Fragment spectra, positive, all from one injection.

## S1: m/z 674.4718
(57.070,0.25) C4H9+;(59.050,0.06) C3H7O+;(71.086,0.36) C5H11+;(73.029,0.09) C3H5O2+;(73.065,0.11) C4H9O+
(81.070,0.04) C6H9+;(83.086,0.05) C6H11+;(85.101,0.28) C6H13+;(87.044,0.28) C4H7O2+;(89.060,1.00) C4H9O2+
(90.063,0.05);(95.086,0.05) C7H11+;(102.067,0.06);(103.039,0.56) C4H7O3+;(103.075,0.04) C5H11O2+
(107.086,0.04) C8H11+;(117.091,0.09) C6H13O2+;(121.065,0.07) C8H9O+;(126.022,0.07);(131.070,0.07) C6H11O3+
(133.086,0.53) C6H13O3+;(147.065,0.05) C6H11O4+;(177.112,0.15) C8H17O4+;(184.073,0.13) C9H12O4+•;(333.204,0.13) C20H29O4+
(447.347,0.06)
ID: [M+NH4]+ of C32H64O13; a weak lead is CCCCCCCCCCOCCOCCOCCOCCOCCOCCOCCOCCOCCOCCOCC(=O)O or something close to it. Eluted at 250 s.
Ranked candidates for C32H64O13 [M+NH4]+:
CCCCCCCCCCOCCOCCOCCOCCOCCOCCOCCOCCOCCOCCOCC(=O)O (61%)
something else (39%)

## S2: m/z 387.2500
(67.055,0.07) C5H7+;(69.070,0.06) C5H9+;(81.070,0.09) C6H9+;(83.086,0.06) C6H11+;(85.029,0.07) C4H5O2+
(87.044,0.05) C4H7O2+;(89.060,0.74);(91.054,0.04) C7H7+;(93.070,0.09) C7H9+;(95.086,0.13) C7H11+
(97.101,0.05) C7H13+;(107.086,0.07) C8H11+;(109.101,0.09) C8H13+;(119.086,0.06) C9H11+;(121.101,0.06) C9H13+
(125.096,0.08) C8H13O+;(126.022,0.09);(133.065,0.04) C9H9O+;(133.086,0.45);(135.117,0.04) C10H15+
(143.070,0.04) C7H11O3+;(177.112,0.14);(189.113,0.05) C9H17O4+;(217.143,0.05) C11H21O4+;(338.306,0.05)
(353.268,0.05);(371.228,0.16);(387.251,1.00) precursor
ID: Best ion formula, uncertain: C22H36NaO4+. Eluted at 249 s.

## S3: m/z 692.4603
(57.070,0.17) C4H9+;(59.050,0.05) C3H7O+;(71.086,0.30) C5H11+;(73.029,0.10) C3H5O2+;(73.065,0.05) C4H9O+
(85.101,0.18) C6H13+;(87.044,0.52) C4H7O2+;(89.060,0.54) C4H9O2+;(103.039,1.00) C4H7O3+;(121.065,0.12) C8H9O+
(131.070,0.14) C6H11O3+;(133.086,0.31) C6H13O3+;(147.065,0.11) C6H11O4+;(147.080,0.08) C10H11O+;(165.091,0.08) C10H13O2+
(175.096,0.09) C8H15O4+;(177.112,0.08) C8H17O4+;(235.116,0.04);(247.206,0.14) C17H27O+;(291.231,0.20) C19H31O2+
(307.263,0.04) C20H35O2+;(447.347,0.05)
ID: [M+NH4]+ of C35H62O12; a weak lead is CCCCCCCCCc1ccc(OCCOCCOCCOCCOCCOCCOCCOCCOCCOCC(=O)O)cc1 or something close to it. Eluted at 269 s.
Ranked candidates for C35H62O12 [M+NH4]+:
CCCCCCCCCc1ccc(OCCOCCOCCOCCOCCOCCOCCOCCOCCOCC(=O)O)cc1 (42%)
CCC(C)CCC(CC)c1ccc(OCCOCCOCCOCCOCCOCCOCCOCCOCCOCC(=O)O)cc1 (6%)
something else (52%)

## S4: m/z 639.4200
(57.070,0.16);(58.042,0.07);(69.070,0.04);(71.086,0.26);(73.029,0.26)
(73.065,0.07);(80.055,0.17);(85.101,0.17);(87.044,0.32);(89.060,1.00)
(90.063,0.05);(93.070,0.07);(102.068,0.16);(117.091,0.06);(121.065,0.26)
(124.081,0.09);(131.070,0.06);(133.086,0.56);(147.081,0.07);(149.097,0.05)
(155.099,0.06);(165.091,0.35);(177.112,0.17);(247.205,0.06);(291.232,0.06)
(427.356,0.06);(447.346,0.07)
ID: Low-mass fragments fit 93.070 C7H9+, 89.060 C4H9O2+, 87.044 C4H7O2+, 85.101 C6H13+, 73.029 C3H5O2+, 71.086 C5H11+, 57.070 C4H9+. Often a marker: 89.060 (polyethylene glycol unit); isomers are possible. Eluted at 259 s.

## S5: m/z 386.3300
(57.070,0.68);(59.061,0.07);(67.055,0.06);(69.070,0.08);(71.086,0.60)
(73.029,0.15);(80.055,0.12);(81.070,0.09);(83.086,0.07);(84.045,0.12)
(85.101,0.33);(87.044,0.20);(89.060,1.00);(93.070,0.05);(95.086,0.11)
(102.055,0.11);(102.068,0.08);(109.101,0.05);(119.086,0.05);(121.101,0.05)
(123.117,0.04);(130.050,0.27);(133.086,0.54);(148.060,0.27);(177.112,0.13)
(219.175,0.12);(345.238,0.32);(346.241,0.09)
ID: Low-mass fragments fit 130.050 C5H8NO3+, 119.086 C9H11+, 109.101 C8H13+, 102.055 C4H8NO2+, 95.086 C7H11+, 89.060 C4H9O2+, 87.044 C4H7O2+, 85.101 C6H13+, 84.045 C4H6NO+, 83.086 C6H11+, 81.070 C6H9+, 73.029 C3H5O2+, 71.086 C5H11+, 69.070 C5H9+, 67.055 C5H7+, 59.061 C2H7N2+, 57.070 C4H9+. Often a marker: 89.060 (polyethylene glycol unit); isomers are possible. Eluted at 272 s.

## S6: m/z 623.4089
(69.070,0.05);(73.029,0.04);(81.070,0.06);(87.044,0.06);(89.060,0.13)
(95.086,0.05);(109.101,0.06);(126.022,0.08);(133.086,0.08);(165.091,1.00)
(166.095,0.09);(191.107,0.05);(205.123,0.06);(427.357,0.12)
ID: Low-mass fragments fit 109.101 C8H13+, 95.086 C7H11+, 89.060 C4H9O2+, 87.044 C4H7O2+, 81.070 C6H9+, 69.070 C5H9+. Eluted at 248 s.

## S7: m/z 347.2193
(57.070,0.07) C4H9+;(67.055,0.06) C5H7+;(69.070,0.08) C5H9+;(71.086,0.09) C5H11+;(81.070,0.10) C6H9+
(83.086,0.06) C6H11+;(89.060,0.05);(91.054,0.05) C7H7+;(93.070,0.05) C7H9+;(95.086,0.08) C7H11+
(97.101,0.04) C7H13+;(99.080,0.05) C6H11O+;(107.086,0.03) C8H11+;(109.101,0.05) C8H13+;(111.117,0.04) C8H15+
(117.070,0.03) C9H9+;(119.085,0.04) C9H11+;(121.101,0.06) C9H13+;(131.086,0.05) C10H11+;(133.101,0.04) C10H13+
(135.117,0.03) C10H15+;(145.101,0.04) C11H13+;(151.097,0.05) C6H15O4+;(219.174,0.19) C15H23O+;(220.178,0.04)
(279.231,0.04);(301.216,0.04);(347.219,1.00) precursor
ID: A weak lead: FA 18:3;O2 methyl ester, C19H32O4, [M+Na]+. This ion alone may not settle the call. Eluted at 274 s.

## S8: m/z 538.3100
(56.050,0.18) C3H6N+;(89.060,0.05) C4H9O2+;(95.086,0.05) C7H11+;(102.055,1.00) C4H8NO2+;(103.058,0.04)
(120.066,0.13) C4H10NO3+;(155.010,0.12) C3H8O5P+;(339.290,0.26) C21H39O3+;(340.293,0.06)
ID: Likely formula C25H48NO9P ([M+H]+, ion C25H49NO9P+). Likely class: Glycerophospholipids. Eluted at 251 s.
Ranked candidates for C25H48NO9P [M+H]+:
CCCCCCCCC=CCCCCCCCC(=O)OCC(O)COP(=O)(O)OC(C)C(N)C(=O)O (28%)
something else (72%)

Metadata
Organism: Homo sapiens
Acquired on: Q Exactive
Material: feces
Time: day 8
Extract: ethanol-water (9:1)
Method: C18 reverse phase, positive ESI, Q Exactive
Tags: SEED, untargeted metabolomics, fecal
Accession: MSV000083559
